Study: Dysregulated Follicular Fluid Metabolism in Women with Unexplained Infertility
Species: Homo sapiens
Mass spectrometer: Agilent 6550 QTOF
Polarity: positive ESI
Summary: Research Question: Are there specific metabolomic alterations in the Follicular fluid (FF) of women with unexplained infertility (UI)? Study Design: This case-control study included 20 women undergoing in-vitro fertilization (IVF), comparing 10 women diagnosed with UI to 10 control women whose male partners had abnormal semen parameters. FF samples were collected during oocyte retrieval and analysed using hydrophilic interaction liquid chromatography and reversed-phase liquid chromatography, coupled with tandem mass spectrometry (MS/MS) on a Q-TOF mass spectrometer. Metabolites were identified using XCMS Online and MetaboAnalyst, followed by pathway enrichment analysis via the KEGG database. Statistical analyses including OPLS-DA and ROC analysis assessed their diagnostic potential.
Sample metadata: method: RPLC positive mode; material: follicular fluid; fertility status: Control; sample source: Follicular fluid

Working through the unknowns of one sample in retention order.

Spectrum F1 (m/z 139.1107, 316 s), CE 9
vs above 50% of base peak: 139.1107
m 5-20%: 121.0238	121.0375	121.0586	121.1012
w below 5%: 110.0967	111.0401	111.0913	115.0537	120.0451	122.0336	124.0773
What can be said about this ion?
Best ion formula, uncertain: C9H15O+.

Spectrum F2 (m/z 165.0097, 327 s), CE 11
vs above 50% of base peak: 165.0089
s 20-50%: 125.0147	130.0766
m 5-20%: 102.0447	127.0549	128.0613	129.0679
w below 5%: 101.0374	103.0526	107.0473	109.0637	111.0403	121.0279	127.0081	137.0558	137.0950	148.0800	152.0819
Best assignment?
No confident match or formula.

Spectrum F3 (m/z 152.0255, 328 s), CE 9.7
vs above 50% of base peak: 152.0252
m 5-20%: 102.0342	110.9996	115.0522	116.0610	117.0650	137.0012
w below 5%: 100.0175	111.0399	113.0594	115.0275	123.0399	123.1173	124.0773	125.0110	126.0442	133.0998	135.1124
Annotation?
Unassigned.

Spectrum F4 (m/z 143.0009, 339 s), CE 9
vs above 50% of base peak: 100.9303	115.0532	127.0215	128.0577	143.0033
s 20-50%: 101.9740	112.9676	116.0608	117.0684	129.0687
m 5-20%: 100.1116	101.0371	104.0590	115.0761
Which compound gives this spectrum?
No confident match or formula.

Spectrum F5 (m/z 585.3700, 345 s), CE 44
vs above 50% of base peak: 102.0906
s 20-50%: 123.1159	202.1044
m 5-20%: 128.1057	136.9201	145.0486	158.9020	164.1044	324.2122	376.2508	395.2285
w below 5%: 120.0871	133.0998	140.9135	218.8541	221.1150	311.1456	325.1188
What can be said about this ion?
Small ions: 145.0486 C6H9O4+, 128.1057 C7H14NO+, 123.1159 C9H15+, 102.0906 C5H12NO+.

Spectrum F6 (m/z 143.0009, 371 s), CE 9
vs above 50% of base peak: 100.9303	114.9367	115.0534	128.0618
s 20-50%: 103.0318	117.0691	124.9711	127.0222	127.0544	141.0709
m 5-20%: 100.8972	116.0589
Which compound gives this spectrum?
Unknown.

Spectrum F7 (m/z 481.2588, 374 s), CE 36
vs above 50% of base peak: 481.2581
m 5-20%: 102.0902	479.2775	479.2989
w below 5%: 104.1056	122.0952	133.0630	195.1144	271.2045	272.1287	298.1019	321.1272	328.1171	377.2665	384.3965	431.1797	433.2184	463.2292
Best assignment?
Small ions: 122.0952 C8H12N+, 102.0902 C5H12NO+.

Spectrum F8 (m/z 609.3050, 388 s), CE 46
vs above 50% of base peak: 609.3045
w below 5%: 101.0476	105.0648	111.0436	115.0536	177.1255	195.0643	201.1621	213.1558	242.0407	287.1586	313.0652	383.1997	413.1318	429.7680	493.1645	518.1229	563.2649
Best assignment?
Small ions: 115.0536 C9H7+, 111.0436 C6H7O2+, 105.0648 C3H9N2O2+.

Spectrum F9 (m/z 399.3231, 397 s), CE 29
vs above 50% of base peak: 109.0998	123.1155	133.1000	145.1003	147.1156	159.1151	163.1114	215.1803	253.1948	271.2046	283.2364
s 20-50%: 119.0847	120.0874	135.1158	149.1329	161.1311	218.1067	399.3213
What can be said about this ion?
Best ion formula, uncertain: C27H43O2+. This spectrum alone may not be enough to confirm it.
Assigned peaks: 109.0998: C8H13+ | 119.0847: C9H11+ | 123.1155: C9H15+ | 133.1000: C10H13+ | 135.1158: C10H15+ | 145.1003: C11H13+ | 147.1156: C11H15+ | 159.1151: C12H15+ | 161.1311: C12H17+ | 163.1114: C11H15O+ | 271.2046: C19H27O+ | 399.3213: precursor

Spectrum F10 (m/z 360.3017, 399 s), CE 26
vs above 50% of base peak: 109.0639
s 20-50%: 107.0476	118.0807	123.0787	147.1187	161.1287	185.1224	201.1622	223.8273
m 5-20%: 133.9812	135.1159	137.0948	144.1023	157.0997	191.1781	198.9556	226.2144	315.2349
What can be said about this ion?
Tentative formulas, best first: C19H42N3OS+ (score 0.40, explains 60%). Small ions: 157.0997 C12H13+, 137.0948 C9H13O+, 135.1159 C10H15+, 109.0639 C7H9O+.

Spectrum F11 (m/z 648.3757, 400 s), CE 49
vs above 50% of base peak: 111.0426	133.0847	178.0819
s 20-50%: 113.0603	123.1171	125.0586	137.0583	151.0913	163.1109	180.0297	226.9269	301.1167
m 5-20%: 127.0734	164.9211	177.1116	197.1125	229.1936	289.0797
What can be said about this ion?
Small ions: 163.1109 C11H15O+, 133.0847 C6H13O3+, 125.0586 C7H9O2+. Commonly read as 133.0847 (polyethylene glycol unit), though other structures fit.

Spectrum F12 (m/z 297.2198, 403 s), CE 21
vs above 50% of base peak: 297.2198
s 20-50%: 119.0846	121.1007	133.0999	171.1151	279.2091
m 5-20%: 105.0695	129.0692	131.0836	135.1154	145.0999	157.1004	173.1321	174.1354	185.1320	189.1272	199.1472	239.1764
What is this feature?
Best ion formula, uncertain: C21H29O+.
Possible structures for C21H28O [M+H]+ (probability): C=CC1CCC2C3CC=C4C=CCCC4(C)C3C(=O)CC12C: 9% | 8,18-methano-retinal, CC(C=CC=C(C)C1=CC2=C(CCCC2(C)C)CC1)=CC=O: 7% | CC=C1CCC2C3CC=C4C=CCCC4(C)C3C(=O)CC12C: 5% | not listed: 79%
Assigned peaks: 105.0695: C8H9+ | 119.0846: C9H11+ | 121.1007: C9H13+ | 129.0692: C10H9+ | 133.0999: C10H13+ | 135.1154: C10H15+ | 145.0999: C11H13+ | 157.1004: C12H13+ | 171.1151: C13H15+ | 173.1321: C13H17+ | 185.1320: C14H17+ | 189.1272: C13H17O+ | 199.1472: C15H19+ | 279.2091: C21H27+ | 297.2198: precursor

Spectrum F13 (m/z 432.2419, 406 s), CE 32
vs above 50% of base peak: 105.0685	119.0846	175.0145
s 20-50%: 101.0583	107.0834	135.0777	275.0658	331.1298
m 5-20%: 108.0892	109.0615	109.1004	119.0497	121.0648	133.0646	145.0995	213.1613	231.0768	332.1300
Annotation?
Small ions: 119.0846 C9H11+, 109.1004 C8H13+.

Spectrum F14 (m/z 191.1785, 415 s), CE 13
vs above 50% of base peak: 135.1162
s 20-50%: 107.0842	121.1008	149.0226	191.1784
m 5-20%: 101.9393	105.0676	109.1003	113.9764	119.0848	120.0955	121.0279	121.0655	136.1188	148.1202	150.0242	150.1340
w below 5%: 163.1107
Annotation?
Best ion formula, uncertain: C14H23+. This spectrum alone may not be enough to confirm it.
Assigned peaks: 107.0842: C8H11+ | 109.1003: C8H13+ | 119.0848: C9H11+ | 121.1008: C9H13+ | 135.1162: C10H15+ | 191.1784: precursor

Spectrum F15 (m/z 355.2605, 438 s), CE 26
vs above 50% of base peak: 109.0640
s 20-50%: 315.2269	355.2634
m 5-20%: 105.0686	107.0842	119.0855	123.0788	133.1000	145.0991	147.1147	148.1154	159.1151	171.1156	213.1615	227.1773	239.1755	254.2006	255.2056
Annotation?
Best ion formula, uncertain: C24H35O2+.
Assigned peaks: 105.0686: C8H9+ | 107.0842: C8H11+ | 109.0640: C7H9O+ | 119.0855: C9H11+ | 123.0788: C8H11O+ | 133.1000: C10H13+ | 159.1151: C12H15+ | 171.1156: C13H15+ | 213.1615: C16H21+ | 227.1773: C17H23+ | 254.2006: C19H26+• | 355.2634: precursor

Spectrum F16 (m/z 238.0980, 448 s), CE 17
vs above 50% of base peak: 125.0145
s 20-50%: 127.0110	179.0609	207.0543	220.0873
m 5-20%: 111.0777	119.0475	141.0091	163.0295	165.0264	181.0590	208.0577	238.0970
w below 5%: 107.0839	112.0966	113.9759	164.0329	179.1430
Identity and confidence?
[M+H]+ of C13H16ClNO; best candidate, uncertain: Ketamine, CNC1(c2ccccc2Cl)CCCCC1=O. This spectrum alone may not be enough to confirm it.
Possible structures for C13H16ClNO [M+H]+ (probability): Ketamine, CNC1(c2ccccc2Cl)CCCCC1=O: 60% | not listed: 40%
Assigned peaks: 107.0839: C8H11+ | 119.0475: C8H7O+ | 125.0145: C7H6Cl+ | 141.0091: C7H6ClO+ | 163.0295: C10H8Cl+ | 179.0609: C11H12Cl+ | 220.0873: C13H15ClN+ | 238.0970: precursor

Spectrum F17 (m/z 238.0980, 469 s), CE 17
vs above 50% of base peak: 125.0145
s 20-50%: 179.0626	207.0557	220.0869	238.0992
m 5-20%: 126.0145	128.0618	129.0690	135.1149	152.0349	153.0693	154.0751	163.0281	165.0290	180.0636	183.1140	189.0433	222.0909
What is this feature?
[M+H]+ of C13H16ClNO; best candidate, uncertain: Ketamine, CNC1(c2ccccc2Cl)CCCCC1=O. This spectrum alone may not be enough to confirm it.
Possible structures for C13H16ClNO [M+H]+ (probability): Ketamine, CNC1(c2ccccc2Cl)CCCCC1=O: 61% | not listed: 39%
Assigned peaks: 125.0145: C7H6Cl+ | 129.0690: C10H9+ | 207.0557: C12H12ClO+ | 220.0869: C13H15ClN+ | 238.0992: precursor

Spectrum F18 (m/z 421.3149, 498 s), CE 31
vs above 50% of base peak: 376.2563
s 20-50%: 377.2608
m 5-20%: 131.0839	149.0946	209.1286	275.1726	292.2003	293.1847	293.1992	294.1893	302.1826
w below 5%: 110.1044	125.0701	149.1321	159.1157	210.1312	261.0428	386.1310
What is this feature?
Tentative formulas, best first: C23H41N4O3+ (score 0.16, explains 39%). Mass differences fit C2H7N to 376.2563.

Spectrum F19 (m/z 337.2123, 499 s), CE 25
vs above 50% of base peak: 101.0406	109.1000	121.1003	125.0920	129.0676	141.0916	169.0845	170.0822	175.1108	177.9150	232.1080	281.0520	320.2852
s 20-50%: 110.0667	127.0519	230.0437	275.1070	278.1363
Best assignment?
Small ions: 121.1003 C9H13+, 109.1000 C8H13+.

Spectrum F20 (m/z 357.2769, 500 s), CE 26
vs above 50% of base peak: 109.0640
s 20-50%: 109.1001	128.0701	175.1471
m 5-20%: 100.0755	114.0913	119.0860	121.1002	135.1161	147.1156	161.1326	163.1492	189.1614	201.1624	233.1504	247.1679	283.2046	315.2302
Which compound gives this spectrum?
Best ion formula, uncertain: C24H37O2+.
Assigned peaks: 109.0640: C7H9O+ | 109.1001: C8H13+ | 121.1002: C9H13+ | 135.1161: C10H15+ | 147.1156: C11H15+ | 175.1471: C13H19+ | 201.1624: C15H21+ | 247.1679: C16H23O2+ | 283.2046: C20H27O+ | 315.2302: C21H31O2+

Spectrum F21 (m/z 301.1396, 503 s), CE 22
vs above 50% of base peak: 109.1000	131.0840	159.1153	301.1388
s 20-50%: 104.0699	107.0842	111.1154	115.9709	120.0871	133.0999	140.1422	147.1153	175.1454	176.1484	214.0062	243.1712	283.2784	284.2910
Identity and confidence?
Best ion formula, uncertain: C16H22NaO4+.

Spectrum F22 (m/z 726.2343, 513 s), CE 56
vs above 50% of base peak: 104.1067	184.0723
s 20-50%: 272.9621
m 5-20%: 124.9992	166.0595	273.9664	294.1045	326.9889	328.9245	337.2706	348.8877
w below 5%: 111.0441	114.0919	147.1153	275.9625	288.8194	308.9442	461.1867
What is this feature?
Small ions: 166.0595 C7H8N3O2+, 104.1067 C5H14NO+. Commonly read as 104.1067 (choline), though other structures fit.

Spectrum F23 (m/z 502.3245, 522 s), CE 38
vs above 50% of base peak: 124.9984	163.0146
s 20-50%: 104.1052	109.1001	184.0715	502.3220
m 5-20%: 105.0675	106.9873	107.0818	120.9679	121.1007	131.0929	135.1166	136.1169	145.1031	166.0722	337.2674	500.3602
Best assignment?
Small ions: 121.1007 C9H13+, 109.1001 C8H13+.

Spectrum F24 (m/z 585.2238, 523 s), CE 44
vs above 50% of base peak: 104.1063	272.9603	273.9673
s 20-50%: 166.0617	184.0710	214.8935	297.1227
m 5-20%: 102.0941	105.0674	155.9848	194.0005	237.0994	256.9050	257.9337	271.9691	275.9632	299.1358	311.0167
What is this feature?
Small ions: 104.1063 C5H14NO+. Commonly read as 104.1063 (choline), though other structures fit.

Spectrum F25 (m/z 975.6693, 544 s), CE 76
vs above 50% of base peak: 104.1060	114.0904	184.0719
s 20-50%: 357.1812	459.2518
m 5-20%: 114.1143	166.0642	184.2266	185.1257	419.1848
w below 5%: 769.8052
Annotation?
Small ions: 114.0904 C6H12NO+, 104.1060 C5H14NO+. Commonly read as 104.1060 (choline), though other structures fit.
